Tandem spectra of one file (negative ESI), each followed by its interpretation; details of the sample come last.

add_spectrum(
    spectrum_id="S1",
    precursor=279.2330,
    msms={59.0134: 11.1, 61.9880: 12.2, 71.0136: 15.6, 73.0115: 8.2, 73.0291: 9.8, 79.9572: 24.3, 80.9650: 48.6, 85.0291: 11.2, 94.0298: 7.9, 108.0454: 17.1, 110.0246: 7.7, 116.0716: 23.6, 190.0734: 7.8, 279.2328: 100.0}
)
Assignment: Ion formula probably C18H31O2-. Retention time: 9.8 min. Collision energy 77.

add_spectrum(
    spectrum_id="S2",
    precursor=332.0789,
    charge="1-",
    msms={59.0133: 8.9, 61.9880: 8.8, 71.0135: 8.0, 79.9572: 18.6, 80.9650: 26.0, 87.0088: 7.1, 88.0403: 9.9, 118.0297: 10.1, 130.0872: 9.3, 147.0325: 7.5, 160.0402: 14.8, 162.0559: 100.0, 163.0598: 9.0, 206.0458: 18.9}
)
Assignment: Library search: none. No confident formula. Low-mass fragments fit 130.0872 C6H12NO2-, 88.0403 C3H6NO2-, 87.0088 C3H3O3-, 71.0135 C3H3O2-, 59.0133 C2H3O2-. Retention time: 9.5 min. Collision energy 77.

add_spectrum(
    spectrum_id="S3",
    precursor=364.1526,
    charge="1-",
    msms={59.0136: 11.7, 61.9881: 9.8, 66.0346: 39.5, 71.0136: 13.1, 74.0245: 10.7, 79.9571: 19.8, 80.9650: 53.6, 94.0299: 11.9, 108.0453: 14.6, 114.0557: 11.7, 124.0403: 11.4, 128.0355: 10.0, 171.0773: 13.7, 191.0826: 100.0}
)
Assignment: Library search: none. No confident formula. Low-mass fragments fit 171.0773 C7H11N2O3-, 128.0355 C5H6NO3-, 124.0403 C6H6NO2-, 114.0557 C5H8NO2-, 108.0453 C6H6NO-, 94.0299 C5H4NO-, 74.0245 C2H4NO2-, 71.0136 C3H3O2-, 66.0346 C4H4N-, 59.0136 C2H3O2-. Retention time: 9.7 min. Collision energy 77.

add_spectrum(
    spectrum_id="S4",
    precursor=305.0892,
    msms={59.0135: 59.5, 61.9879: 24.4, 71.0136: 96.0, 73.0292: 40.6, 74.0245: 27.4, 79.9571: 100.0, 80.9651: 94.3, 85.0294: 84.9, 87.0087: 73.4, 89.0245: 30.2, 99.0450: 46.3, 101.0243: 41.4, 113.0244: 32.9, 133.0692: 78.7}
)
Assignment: Ion formula probably C12H17O9-. This ion alone may not settle the call. (p = 0.64). Retention time: 9.5 min. Collision energy 77.
Peak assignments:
- 113.0244 C5H5O3-
- 101.0243 C4H5O3-
- 99.0450 C5H7O2-
- 89.0245 C3H5O3-
- 87.0087 C3H3O3-
- 85.0294 C4H5O2-
- 73.0292 C3H5O2-
- 71.0136 C3H3O2-
- 59.0135 C2H3O2-

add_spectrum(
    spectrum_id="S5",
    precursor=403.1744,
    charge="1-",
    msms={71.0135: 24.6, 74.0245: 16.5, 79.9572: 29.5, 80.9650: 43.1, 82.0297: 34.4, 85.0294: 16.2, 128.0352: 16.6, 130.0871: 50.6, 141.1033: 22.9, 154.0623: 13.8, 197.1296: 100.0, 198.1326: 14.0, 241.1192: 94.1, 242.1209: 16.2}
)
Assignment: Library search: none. No confident formula. Low-mass fragments fit 141.1033 C7H13N2O-, 130.0871 C6H12NO2-, 128.0352 C5H6NO3-, 85.0294 C4H5O2-, 82.0297 C4H4NO-, 74.0245 C2H4NO2-, 71.0135 C3H3O2-. Retention time: 9.7 min. Collision energy 77.

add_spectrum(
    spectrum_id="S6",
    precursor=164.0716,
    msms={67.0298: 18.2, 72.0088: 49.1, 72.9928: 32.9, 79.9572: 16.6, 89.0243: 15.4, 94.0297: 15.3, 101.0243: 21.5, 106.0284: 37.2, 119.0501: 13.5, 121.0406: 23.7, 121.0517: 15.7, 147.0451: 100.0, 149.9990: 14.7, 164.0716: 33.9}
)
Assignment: C9H10NO2-; most likely C9H11NO2 as [M-H]-. No structure assigned. The spectrum may be mixed. Retention time: 9.6 min. Collision energy 77.

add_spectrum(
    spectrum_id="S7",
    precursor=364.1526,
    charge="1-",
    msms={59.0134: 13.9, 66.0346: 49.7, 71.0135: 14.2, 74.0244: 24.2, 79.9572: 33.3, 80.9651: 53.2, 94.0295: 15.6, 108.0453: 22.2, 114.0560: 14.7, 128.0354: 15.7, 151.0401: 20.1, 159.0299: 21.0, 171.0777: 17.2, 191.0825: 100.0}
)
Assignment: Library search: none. No confident formula. Low-mass fragments fit 171.0777 C7H11N2O3-, 159.0299 C6H7O5-, 128.0354 C5H6NO3-, 114.0560 C5H8NO2-, 108.0453 C6H6NO-, 94.0295 C5H4NO-, 74.0244 C2H4NO2-, 71.0135 C3H3O2-, 66.0346 C4H4N-, 59.0134 C2H3O2-. Retention time: 9.5 min. Collision energy 77.

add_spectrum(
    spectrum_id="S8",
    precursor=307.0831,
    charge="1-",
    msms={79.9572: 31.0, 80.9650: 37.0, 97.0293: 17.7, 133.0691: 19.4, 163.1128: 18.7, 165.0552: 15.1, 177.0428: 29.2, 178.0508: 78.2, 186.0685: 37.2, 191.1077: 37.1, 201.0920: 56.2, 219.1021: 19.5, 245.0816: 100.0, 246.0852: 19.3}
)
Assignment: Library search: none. No confident formula. Low-mass fragments fit 97.0293 C5H5O2-. Retention time: 9.5 min. Collision energy 77.

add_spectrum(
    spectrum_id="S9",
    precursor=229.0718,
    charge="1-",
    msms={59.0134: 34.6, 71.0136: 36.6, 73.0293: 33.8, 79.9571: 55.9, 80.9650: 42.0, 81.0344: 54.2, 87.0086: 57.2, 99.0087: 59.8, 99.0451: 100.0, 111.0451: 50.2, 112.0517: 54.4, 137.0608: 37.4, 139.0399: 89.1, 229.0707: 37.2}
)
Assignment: Ion formula probably C10H13O6-. (p = 0.82). Retention time: 9.5 min. Collision energy 77.
Peak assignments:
- 229.0707 C10H13O6- (precursor)
- 139.0399 C7H7O3-
- 137.0608 C8H9O2-
- 111.0451 C6H7O2-
- 99.0451 C5H7O2-
- 99.0087 C4H3O3-
- 87.0086 C3H3O3-
- 81.0344 C5H5O-
- 73.0293 C3H5O2-
- 71.0136 C3H3O2-
- 59.0134 C2H3O2-

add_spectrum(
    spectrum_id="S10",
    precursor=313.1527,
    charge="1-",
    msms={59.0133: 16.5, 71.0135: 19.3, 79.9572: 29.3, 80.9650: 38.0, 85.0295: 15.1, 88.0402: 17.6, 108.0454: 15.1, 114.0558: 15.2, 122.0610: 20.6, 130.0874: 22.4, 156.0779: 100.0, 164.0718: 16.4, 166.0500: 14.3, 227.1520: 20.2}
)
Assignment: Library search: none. No confident formula. Low-mass fragments fit 156.0779 C6H10N3O2-, 130.0874 C6H12NO2-, 122.0610 C7H8NO-, 114.0558 C5H8NO2-, 108.0454 C6H6NO-, 88.0402 C3H6NO2-, 85.0295 C4H5O2-, 71.0135 C3H3O2-, 59.0133 C2H3O2-. The spectrum may be mixed. Retention time: 9.5 min. Collision energy 77.

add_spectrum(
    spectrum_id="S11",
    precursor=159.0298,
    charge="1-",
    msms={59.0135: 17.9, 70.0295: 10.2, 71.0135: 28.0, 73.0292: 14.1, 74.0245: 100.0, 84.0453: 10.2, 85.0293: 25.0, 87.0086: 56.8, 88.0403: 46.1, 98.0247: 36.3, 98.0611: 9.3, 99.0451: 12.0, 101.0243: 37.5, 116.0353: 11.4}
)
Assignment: Composition C6H7O5-; not identified further. Much of the strong signal is not assigned to this ion. Retention time: 9.5 min. Collision energy 77.

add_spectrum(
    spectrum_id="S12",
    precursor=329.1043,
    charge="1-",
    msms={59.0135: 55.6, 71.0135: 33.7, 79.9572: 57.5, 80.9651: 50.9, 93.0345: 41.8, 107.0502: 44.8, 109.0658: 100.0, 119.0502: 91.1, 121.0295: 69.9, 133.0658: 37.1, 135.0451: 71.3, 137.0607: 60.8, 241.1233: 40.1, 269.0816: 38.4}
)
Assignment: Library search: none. Candidate ion formulas, none certain: C18H17O6- (score 0.74, explains 85%). Under C18H17O6-: main product ions: 269.0816 C16H13O4-, 241.1233 C16H17O2-, 137.0607 C8H9O2-, 135.0451 C8H7O2-, 133.0658 C9H9O-, 121.0295 C7H5O2-, 119.0502 C8H7O-, 109.0658 C7H9O-, 107.0502 C7H7O-, 93.0345 C6H5O-, 71.0135 C3H3O2-, 59.0135 C2H3O2-. Retention time: 9.7 min. Collision energy 77.

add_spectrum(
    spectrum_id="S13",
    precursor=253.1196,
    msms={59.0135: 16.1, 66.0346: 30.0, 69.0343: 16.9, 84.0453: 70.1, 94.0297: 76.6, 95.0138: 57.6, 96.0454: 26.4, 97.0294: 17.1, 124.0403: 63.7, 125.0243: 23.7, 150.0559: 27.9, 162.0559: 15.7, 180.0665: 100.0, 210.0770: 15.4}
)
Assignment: Ion formula probably C12H17N2O4-. (p = 0.58). Retention time: 9.7 min. Collision energy 77.
Possible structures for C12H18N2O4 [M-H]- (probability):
- pyrraline, NC(CCCCn1c(C=O)ccc1CO)C(=O)O 21%
- something else 79%
Peak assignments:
- 210.0770 C10H12NO4-
- 180.0665 C9H10NO3-
- 162.0559 C9H8NO2-
- 150.0559 C8H8NO2-
- 125.0243 C6H5O3-
- 124.0403 C6H6NO2-
- 97.0294 C5H5O2-
- 96.0454 C5H6NO-
- 95.0138 C5H3O2-
- 94.0297 C5H4NO-
- 84.0453 C4H6NO-
- 69.0343 C4H5O-
- 66.0346 C4H4N-
- 59.0135 C2H3O2-

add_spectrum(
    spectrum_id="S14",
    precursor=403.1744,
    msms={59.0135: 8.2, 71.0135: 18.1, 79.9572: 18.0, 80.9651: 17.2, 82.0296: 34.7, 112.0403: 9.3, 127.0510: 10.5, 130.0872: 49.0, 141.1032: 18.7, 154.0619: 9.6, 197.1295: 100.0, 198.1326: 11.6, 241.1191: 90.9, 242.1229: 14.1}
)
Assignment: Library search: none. No confident formula. Low-mass fragments fit 154.0619 C6H8N3O2-, 141.1032 C7H13N2O-, 130.0872 C6H12NO2-, 127.0510 C5H7N2O2-, 112.0403 C5H6NO2-, 82.0296 C4H4NO-, 71.0135 C3H3O2-, 59.0135 C2H3O2-. Retention time: 9.5 min. Collision energy 77.

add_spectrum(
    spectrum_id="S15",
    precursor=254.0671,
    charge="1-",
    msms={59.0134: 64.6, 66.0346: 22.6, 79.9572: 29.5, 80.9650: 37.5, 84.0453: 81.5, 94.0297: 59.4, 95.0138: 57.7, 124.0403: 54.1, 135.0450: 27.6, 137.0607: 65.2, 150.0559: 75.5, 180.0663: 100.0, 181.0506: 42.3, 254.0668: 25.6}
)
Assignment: Ion formula probably C11H12NO6-. (p = 0.77). Retention time: 9.5 min. Collision energy 77.
Peak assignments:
- 254.0668 C11H12NO6- (precursor)
- 181.0506 C9H9O4-
- 180.0663 C9H10NO3-
- 150.0559 C8H8NO2-
- 137.0607 C8H9O2-
- 135.0450 C8H7O2-
- 124.0403 C6H6NO2-
- 95.0138 C5H3O2-
- 94.0297 C5H4NO-
- 84.0453 C4H6NO-
- 66.0346 C4H4N-
- 59.0134 C2H3O2-

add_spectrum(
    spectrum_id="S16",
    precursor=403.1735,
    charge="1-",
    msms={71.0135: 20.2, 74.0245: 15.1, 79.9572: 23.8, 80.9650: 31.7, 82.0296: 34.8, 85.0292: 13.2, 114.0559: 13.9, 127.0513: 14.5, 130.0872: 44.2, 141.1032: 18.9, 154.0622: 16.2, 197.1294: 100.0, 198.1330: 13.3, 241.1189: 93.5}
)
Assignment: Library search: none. Candidate ion formulas, none certain: C18H23N6O5- (score 0.11, explains 81%). Low-mass fragments fit 154.0622 C6H8N3O2-, 141.1032 C7H13N2O-, 130.0872 C6H12NO2-, 127.0513 C5H7N2O2-, 114.0559 C5H8NO2-, 85.0292 C4H5O2-, 82.0296 C4H4NO-, 74.0245 C2H4NO2-, 71.0135 C3H3O2-. Retention time: 9.7 min. Collision energy 77.

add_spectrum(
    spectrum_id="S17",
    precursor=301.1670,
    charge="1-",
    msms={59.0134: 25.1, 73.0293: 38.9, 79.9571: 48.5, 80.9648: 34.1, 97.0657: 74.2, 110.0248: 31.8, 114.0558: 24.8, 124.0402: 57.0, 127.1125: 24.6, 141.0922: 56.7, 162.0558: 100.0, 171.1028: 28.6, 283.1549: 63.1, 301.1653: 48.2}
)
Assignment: C15H25O6-; most likely C15H26O6 as [M-H]-. No structure assigned. (p = 0.93). Retention time: 9.6 min. Collision energy 77.
Peak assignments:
- 301.1653 C15H25O6- (precursor)
- 283.1549 C15H23O5-
- 171.1028 C9H15O3-
- 141.0922 C8H13O2-
- 127.1125 C8H15O-
- 97.0657 C6H9O-
- 73.0293 C3H5O2-
- 59.0134 C2H3O2-

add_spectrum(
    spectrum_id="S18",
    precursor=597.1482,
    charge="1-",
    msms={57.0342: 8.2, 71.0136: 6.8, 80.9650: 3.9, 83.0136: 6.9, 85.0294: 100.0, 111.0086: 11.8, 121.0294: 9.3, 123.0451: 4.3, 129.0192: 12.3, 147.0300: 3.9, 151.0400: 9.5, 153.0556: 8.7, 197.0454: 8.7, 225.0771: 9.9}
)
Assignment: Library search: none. Candidate ion formulas, none certain: C26H29O16- (score 0.57, explains 90%). If right, neutral C26H30O16, [M-H]-. Under C26H29O16-: fragments: 225.0771 C11H13O5-, 197.0454 C9H9O5-, 153.0556 C8H9O3-, 151.0400 C8H7O3-, 129.0192 C5H5O4-, 123.0451 C7H7O2-, 121.0294 C7H5O2-, 111.0086 C5H3O3-, 85.0294 C4H5O2-, 83.0136 C4H3O2-, 71.0136 C3H3O2-, 57.0342 C3H5O-. Retention time: 9.6 min. Collision energy 77.

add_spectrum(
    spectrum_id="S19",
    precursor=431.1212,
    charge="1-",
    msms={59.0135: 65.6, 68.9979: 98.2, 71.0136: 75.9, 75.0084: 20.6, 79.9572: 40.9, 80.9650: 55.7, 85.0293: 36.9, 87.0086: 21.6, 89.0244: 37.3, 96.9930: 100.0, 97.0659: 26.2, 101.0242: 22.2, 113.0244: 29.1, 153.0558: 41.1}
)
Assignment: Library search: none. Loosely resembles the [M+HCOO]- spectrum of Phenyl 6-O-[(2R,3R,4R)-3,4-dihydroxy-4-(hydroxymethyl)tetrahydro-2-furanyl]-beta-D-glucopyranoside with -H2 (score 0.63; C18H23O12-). Candidate ion formulas, none certain: C20H23N4O3S2- (score 0.42, explains 96%). Low-mass fragments fit 153.0558 C8H9O3-, 113.0244 C5H5O3-, 101.0242 C4H5O3-, 97.0659 C6H9O-, 89.0244 C3H5O3-, 87.0086 C3H3O3-, 85.0293 C4H5O2-, 75.0084 C2H3O3-, 71.0136 C3H3O2-, 59.0135 C2H3O2-. Retention time: 9.6 min. Collision energy 77.

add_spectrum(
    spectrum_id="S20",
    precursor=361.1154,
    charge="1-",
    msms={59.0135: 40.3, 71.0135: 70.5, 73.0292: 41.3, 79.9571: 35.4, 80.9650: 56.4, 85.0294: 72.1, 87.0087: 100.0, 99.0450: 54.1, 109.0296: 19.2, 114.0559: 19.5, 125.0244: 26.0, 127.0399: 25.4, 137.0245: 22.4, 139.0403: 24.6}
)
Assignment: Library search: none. Candidate ion formulas, none certain: C16H17N4O6- (score 0.53, explains 88%). Under C16H17N4O6-: fragments: 139.0403 C7H7O3-, 137.0245 C7H5O3-, 127.0399 C6H7O3-, 125.0244 C6H5O3-, 114.0559 C5H8NO2-, 109.0296 C6H5O2-, 99.0450 C5H7O2-, 87.0087 C3H3O3-, 85.0294 C4H5O2-, 73.0292 C3H5O2-, 71.0135 C3H3O2-, 59.0135 C2H3O2-. Retention time: 9.6 min. Collision energy 77.

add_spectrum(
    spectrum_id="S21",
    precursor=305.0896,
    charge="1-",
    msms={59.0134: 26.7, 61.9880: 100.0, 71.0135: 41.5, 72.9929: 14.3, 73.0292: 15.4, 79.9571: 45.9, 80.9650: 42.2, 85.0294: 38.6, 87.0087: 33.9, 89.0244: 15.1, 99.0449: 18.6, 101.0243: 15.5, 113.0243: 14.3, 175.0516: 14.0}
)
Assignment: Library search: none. No confident formula. Low-mass fragments fit 113.0243 C5H5O3-, 101.0243 C4H5O3-, 99.0449 C5H7O2-, 89.0244 C3H5O3-, 87.0087 C3H3O3-, 85.0294 C4H5O2-, 73.0292 C3H5O2-, 72.9929 C2HO3-, 71.0135 C3H3O2-, 59.0134 C2H3O2-. Retention time: 9.7 min. Collision energy 77.

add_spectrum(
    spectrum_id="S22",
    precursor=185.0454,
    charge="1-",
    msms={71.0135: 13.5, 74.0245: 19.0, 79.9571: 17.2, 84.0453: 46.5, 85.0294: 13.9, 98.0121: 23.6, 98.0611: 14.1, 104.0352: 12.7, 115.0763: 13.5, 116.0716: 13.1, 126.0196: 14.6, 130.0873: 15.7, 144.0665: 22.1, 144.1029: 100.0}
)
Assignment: Ion formula probably C8H9O5-. Much of the strong signal is not assigned to this ion. Retention time: 9.5 min. Collision energy 77.

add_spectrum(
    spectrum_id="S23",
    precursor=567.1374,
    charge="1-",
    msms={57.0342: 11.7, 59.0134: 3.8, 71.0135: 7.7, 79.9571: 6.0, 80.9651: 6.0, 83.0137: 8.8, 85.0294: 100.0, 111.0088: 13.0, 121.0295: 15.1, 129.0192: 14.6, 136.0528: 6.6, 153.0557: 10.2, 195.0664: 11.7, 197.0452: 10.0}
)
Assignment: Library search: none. No confident formula. Low-mass fragments fit 153.0557 C8H9O3-, 129.0192 C5H5O4-, 111.0088 C5H3O3-, 85.0294 C4H5O2-, 83.0137 C4H3O2-, 71.0135 C3H3O2-, 57.0342 C3H5O-. Retention time: 9.6 min. Collision energy 77.

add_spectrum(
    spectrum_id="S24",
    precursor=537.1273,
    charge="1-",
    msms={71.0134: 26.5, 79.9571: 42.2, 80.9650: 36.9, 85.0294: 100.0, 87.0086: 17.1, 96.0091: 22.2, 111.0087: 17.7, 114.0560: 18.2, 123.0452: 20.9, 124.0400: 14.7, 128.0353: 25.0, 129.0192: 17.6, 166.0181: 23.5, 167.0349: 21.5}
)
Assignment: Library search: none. No confident formula. Low-mass fragments fit 129.0192 C5H5O4-, 128.0353 C5H6NO3-, 124.0400 C6H6NO2-, 123.0452 C7H7O2-, 114.0560 C5H8NO2-, 111.0087 C5H3O3-, 96.0091 C4H2NO2-, 87.0086 C3H3O3-, 85.0294 C4H5O2-, 71.0134 C3H3O2-. Retention time: 9.4 min. Collision energy 77.

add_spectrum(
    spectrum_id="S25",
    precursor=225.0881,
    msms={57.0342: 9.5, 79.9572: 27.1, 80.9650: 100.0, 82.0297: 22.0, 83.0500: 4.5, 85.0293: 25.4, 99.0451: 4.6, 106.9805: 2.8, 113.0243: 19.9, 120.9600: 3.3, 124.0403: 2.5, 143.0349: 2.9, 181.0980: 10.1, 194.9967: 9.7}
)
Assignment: Ion formula probably C10H13N2O4-. Much of the strong signal is not assigned to this ion. The spectrum may be mixed. Retention time: 9.6 min. Collision energy 77.

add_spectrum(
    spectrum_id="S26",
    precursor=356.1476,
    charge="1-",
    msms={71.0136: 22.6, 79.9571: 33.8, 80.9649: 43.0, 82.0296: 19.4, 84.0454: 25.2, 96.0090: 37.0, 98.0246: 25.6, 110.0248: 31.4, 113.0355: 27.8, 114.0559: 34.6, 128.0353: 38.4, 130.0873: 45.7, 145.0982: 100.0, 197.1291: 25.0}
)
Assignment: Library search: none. No confident formula. Low-mass fragments fit 145.0982 C6H13N2O2-, 130.0873 C6H12NO2-, 128.0353 C5H6NO3-, 114.0559 C5H8NO2-, 113.0355 C4H5N2O2-, 110.0248 C5H4NO2-, 98.0246 C4H4NO2-, 96.0090 C4H2NO2-, 84.0454 C4H6NO-, 82.0296 C4H4NO-, 71.0136 C3H3O2-. The spectrum may be mixed. Retention time: 9.7 min. Collision energy 77.

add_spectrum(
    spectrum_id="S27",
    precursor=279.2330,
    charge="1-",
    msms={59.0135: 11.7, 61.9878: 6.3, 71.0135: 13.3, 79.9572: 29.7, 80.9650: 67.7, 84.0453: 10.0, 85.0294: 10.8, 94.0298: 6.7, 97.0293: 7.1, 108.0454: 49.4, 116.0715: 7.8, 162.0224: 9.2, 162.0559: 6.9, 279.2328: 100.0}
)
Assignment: C18H31O2-; most likely C18H32O2 as [M-H]-. No structure assigned. Much of the strong signal is not assigned to this ion. Retention time: 9.5 min. Collision energy 77.

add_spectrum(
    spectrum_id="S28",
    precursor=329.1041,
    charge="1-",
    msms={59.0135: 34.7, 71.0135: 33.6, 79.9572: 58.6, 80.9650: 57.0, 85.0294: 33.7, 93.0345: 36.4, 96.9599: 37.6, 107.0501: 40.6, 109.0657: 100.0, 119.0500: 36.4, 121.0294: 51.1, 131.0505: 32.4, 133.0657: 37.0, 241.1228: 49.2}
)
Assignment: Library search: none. No confident formula. Low-mass fragments fit 109.0657 C7H9O-, 107.0501 C7H7O-, 93.0345 C6H5O-, 85.0294 C4H5O2-, 71.0135 C3H3O2-, 59.0135 C2H3O2-. Retention time: 9.5 min. Collision energy 77.

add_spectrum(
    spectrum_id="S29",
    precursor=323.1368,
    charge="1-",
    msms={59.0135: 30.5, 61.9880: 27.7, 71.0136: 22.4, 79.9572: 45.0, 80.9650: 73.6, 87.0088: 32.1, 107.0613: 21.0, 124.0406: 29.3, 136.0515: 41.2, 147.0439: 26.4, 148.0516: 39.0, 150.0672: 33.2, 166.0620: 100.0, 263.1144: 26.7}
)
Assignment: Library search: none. No confident formula. Neutral losses: C2H4O2 to 263.1144. Low-mass fragments fit 124.0406 C6H6NO2-, 107.0613 C6H7N2-, 87.0088 C3H3O3-, 71.0136 C3H3O2-, 59.0135 C2H3O2-. Retention time: 9.6 min. Collision energy 77.

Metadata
Organism listed for the study: Mus musculus
Acquired on: Thermo Q Exactive Orbitrap
Preparation in this study: Stool homogenized in 50% acetonitrile, extracted with cold methanol containing labelled internal standards; 10 uL injected on HILIC (ZIC-pHILIC) LC-MS, Q Exactive Orbitrap, full scan with polarity switching, 85-1275 m/z; IDEOM processing.
Run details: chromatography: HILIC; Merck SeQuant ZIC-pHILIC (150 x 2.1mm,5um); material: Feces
Dataset: Human to mouse microbiota transfer model demonstrates disease-modifying effects of the short-chain fatty acid biotherapy modified microbiota
